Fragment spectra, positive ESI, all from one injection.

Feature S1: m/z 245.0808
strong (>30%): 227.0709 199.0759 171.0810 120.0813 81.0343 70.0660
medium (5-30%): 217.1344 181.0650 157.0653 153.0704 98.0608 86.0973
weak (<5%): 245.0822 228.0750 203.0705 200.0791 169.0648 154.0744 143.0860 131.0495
Precursor loses H2O to 227.0709, CH2O2 to 199.0759, C2H2O3 to 171.0810. Fragments with one fitting formula: 98.0608 C5H8NO+, 86.0973 C5H12N+, 81.0343 C5H5O+, 70.0660 C4H8N+. RT 566 s.

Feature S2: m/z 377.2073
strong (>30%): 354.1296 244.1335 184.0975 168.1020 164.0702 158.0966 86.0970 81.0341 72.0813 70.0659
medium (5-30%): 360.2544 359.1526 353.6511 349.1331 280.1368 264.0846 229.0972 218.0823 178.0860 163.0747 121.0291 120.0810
Fragments with one fitting formula: 158.0966 C11H12N+, 120.0810 C8H10N+, 86.0970 C5H12N+, 81.0341 C5H5O+, 72.0813 C4H10N+, 70.0659 C4H8N+. RT 567 s.

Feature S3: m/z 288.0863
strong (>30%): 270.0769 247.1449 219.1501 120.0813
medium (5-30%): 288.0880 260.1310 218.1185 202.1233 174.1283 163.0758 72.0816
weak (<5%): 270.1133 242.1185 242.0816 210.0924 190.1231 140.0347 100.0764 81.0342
Ion formula probably C15H14NO5+. This spectrum alone may not be enough to confirm it. Some main peaks are unassigned, so the spectrum may be mixed. RT 566 s.

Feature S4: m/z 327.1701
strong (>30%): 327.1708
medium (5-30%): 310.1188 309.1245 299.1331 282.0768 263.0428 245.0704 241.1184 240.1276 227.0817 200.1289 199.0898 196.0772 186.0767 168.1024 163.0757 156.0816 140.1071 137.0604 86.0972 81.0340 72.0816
Likely metal adduct ion. (p = 0.56). RT 566 s.

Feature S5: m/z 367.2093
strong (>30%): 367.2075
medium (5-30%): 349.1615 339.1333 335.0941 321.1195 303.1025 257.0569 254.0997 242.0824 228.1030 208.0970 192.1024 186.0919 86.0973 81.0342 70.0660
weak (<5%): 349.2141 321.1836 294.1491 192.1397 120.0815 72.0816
Fragments with one fitting formula: 120.0815 C8H10N+, 86.0973 C5H12N+, 81.0342 C5H5O+, 72.0816 C4H10N+, 70.0660 C4H8N+. RT 566 s.

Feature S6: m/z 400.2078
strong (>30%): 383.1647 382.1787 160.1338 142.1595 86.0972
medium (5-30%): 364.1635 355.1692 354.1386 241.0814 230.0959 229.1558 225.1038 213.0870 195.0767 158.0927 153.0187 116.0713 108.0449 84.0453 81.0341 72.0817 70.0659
Fragments with one fitting formula: 160.1338 C8H18NO2+, 158.0927 C6H12N3O2+, 142.1595 C9H20N+, 116.0713 C5H10NO2+, 108.0449 C6H6NO+, 86.0972 C5H12N+, 84.0453 C4H6NO+, 81.0341 C5H5O+, 72.0817 C4H10N+, 70.0659 C4H8N+. RT 566 s.

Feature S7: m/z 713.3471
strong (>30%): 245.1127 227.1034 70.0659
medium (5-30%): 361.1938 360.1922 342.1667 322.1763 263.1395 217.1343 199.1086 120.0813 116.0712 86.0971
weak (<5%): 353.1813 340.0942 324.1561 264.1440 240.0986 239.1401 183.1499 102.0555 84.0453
Fragments with one fitting formula: 120.0813 C8H10N+, 116.0712 C5H10NO2+, 86.0971 C5H12N+, 70.0659 C4H8N+. RT 566 s.

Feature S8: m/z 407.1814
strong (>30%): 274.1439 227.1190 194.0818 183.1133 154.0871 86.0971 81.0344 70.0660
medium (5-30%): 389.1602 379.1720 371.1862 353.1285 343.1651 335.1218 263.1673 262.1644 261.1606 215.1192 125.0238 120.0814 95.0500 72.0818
Ion formula probably C20H27N2O7+. Another ion of the same compound would help confirm this. (p = 0.56). RT 567 s.
Fragment ions: m/z 70.0660 C4H8N+; m/z 72.0818 C4H10N+; m/z 81.0344 C5H5O+; m/z 86.0971 C5H12N+; m/z 95.0500 C6H7O+; m/z 120.0814 C8H10N+; m/z 125.0238 C6H5O3+; m/z 154.0871 C8H12NO2+; m/z 183.1133 C9H15N2O2+; m/z 194.0818 C10H12NO3+; m/z 215.1192 C13H15N2O+; m/z 227.1190 C14H15N2O+; m/z 261.1606 C15H21N2O2+; m/z 263.1673 C19H21N+•; m/z 274.1439 C16H20NO3+; m/z 343.1651 C16H25NO7+•; m/z 353.1285 C20H19NO5+•

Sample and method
Source given for the study: cereal vinegar sediment (food)
Instrument: Q Exactive HF-X
Study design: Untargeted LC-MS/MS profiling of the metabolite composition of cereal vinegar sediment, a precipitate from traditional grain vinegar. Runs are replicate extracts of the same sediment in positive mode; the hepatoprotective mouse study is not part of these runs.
Material: cereal vinegar sediment
Method: positive mode, HSS T3, Q Exactive HF-X
Extract: 80% methanol
Study: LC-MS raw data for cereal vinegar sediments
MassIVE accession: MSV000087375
